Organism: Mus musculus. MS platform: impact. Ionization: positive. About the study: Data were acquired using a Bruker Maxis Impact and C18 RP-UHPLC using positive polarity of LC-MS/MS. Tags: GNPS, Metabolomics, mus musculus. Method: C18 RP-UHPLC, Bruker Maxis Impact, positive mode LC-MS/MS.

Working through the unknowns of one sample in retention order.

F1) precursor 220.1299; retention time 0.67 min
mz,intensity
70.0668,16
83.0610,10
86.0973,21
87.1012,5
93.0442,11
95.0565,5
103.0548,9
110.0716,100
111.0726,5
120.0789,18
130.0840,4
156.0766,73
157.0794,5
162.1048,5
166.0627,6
By mass alone: 83.0610 C4H7N2+. Candidate ion formulas, none certain: C8H18N3O4+ 0.15.

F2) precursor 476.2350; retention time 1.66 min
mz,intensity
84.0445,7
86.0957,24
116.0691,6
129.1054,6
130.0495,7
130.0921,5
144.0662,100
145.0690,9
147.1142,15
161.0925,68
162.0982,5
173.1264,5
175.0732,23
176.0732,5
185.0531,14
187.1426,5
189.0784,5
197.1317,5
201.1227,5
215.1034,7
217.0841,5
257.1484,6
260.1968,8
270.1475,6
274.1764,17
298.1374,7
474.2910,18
By mass alone: 161.0925 C6H13N2O3+, 144.0662 C6H10NO3+, 130.0495 C5H8NO3+, 84.0445 C4H6NO+.

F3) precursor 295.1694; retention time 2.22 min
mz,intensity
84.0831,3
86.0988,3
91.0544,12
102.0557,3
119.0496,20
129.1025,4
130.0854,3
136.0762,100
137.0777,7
By mass alone: 91.0544 C7H7+. Candidate ion formulas, none certain: C12H27N2O4S+ 0.16.
